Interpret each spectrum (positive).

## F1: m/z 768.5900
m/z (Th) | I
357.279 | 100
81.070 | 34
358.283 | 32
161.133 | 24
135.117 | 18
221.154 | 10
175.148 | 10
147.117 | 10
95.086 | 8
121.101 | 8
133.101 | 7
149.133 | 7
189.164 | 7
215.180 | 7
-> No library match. Formula: undetermined. Low-mass fragments fit 161.133 C12H17+, 149.133 C11H17+, 147.117 C11H15+, 135.117 C10H15+, 133.101 C10H13+, 121.101 C9H13+, 95.086 C7H11+, 81.070 C6H9+. Retention time: 4.5 min.

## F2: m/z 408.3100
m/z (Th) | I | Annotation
327.268 | 100 | C23H35O+ (CH7NO3 lost)
373.274 | 94 | C24H37O3+ (H2O + NH3 lost)
355.264 | 53 | C24H35O2+ (2 H2O + NH3 lost)
215.180 | 41 | C16H23+
374.277 | 29 | 
328.272 | 27 | 
309.257 | 23 | C23H33+ (CH9NO4 lost)
337.252 | 17 | C24H33O+ (H9NO3 lost)
391.285 | 17 | C24H39O4+ (NH3 lost)
121.101 | 16 | C9H13+
356.267 | 15 | 
147.117 | 14 | C11H15+
107.086 | 12 | C8H11+
95.086 | 11 | C7H11+
-> Tentatively 12-Ketolithocholic acid, CC(CCC(=O)O)C1CCC2C3CCC4CC(O)CCC4(C)C3CC(=O)C12C (C24H38O4, [M+NH4]+). (p = 0.56). Retention time: 4.5 min.
Chance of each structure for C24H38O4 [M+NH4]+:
12-Ketolithocholic acid, CC(CCC(=O)O)C1CCC2C3CCC4CC(O)CCC4(C)C3CC(=O)C12C 56%
7beta-Hydroxy-12-oxo-5beta-cholan-24-oic Acid, CC(CCC(=O)O)C1CCC2C3C(O)CC4CCCCC4(C)C3CC(=O)C12C 7%
3a,7k-chenodeoxy-cholic-acid, CC(CCC(=O)O)C1CCC2C3C(=O)CC4CC(O)CCC4(C)C3CCC12C 6%
not listed 31%

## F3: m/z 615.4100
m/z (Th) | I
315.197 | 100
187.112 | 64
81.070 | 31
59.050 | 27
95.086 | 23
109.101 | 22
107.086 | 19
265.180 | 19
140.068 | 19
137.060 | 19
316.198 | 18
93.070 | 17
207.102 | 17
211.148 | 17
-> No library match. Ranked ion formulas (unconfirmed): C33H59O10+, score 0.49. Low-mass fragments fit 109.101 C8H13+, 107.086 C8H11+, 95.086 C7H11+, 93.070 C7H9+, 81.070 C6H9+, 59.050 C3H7O+. Retention time: 5.1 min.

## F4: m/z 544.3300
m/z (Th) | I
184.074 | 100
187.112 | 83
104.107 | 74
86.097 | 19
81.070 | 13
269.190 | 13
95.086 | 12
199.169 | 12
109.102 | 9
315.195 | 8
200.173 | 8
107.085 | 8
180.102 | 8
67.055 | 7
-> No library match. Ranked ion formulas (unconfirmed): C31H46NO7+, score 0.13. Low-mass fragments fit 109.102 C8H13+, 107.085 C8H11+, 104.107 C5H14NO+, 95.086 C7H11+, 86.097 C5H12N+, 81.070 C6H9+, 67.055 C5H7+. Retention time: 5.1 min.

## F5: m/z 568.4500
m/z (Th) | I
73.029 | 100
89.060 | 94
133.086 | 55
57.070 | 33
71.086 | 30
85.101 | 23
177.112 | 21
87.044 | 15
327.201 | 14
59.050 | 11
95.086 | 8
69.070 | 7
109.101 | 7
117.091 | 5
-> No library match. Formula: undetermined. Low-mass fragments fit 109.101 C8H13+, 95.086 C7H11+, 89.060 C4H9O2+, 87.044 C4H7O2+, 85.101 C6H13+, 73.029 C3H5O2+, 71.086 C5H11+, 69.070 C5H9+, 59.050 C3H7O+, 57.070 C4H9+. Retention time: 5.8 min.

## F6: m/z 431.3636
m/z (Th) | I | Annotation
148.076 | 100 | C9H10NO+
165.103 | 31 | C9H13N2O+
119.086 | 30 | C9H11+
309.324 | 18 | 
137.060 | 17 | C8H9O2+
177.091 | 17 | C11H13O2+
414.314 | 14 | 
147.091 | 13 | C9H11N2+
135.080 | 11 | C9H11O+
165.091 | 7 | C10H13O2+
105.034 | 5 | C7H5O+
149.079 | 5 | 
431.363 | 4 | C27H47N2O2+ precursor
386.317 | 4 | 
-> Ion C27H47N2O2+, likely [M+H]+ of C27H46N2O2; structure open. A better scan would help confirm this. (p = 0.91). Retention time: 5.9 min.
Chance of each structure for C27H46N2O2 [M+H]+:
CCCCCCCCCCCCCCCCCC(=O)NCCNC(=O)c1ccccc1 (in silico) 20%
not listed 80%

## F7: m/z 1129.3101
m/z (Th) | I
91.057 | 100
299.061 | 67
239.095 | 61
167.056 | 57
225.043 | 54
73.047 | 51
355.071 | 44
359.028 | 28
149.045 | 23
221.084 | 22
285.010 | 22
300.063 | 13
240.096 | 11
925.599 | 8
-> Reads as siloxane background ion. (p = 0.95). Retention time: 6.3 min.

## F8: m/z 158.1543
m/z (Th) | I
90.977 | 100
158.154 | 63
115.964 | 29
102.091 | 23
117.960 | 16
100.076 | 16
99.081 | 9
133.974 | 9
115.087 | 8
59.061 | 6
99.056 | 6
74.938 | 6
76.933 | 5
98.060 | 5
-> Ion C9H20NO+, likely [M+H]+ of C9H19NO; structure open. Much of the strong signal is not assigned to this ion. Retention time: 6.8 min.

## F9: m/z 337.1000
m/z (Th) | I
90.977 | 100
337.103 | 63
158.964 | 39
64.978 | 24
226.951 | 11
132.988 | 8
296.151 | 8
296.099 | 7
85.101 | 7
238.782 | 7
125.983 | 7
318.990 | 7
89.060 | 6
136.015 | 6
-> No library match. Formula: undetermined. Low-mass fragments fit 89.060 C4H9O2+, 85.101 C6H13+. Retention time: 7.1 min.

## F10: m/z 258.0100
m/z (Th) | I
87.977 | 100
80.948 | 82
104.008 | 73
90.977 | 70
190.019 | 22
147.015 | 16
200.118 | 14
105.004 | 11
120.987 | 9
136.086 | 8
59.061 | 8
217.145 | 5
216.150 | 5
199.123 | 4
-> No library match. Formula: undetermined. Retention time: 7.7 min.

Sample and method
Organism or sample type: Rattus norvegicus
Mass spectrometer: Q Exactive
Preparation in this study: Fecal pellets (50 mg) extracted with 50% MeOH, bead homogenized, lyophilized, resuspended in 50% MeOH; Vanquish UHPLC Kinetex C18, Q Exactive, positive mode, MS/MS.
Material: feces
Study: ONR RatStudy
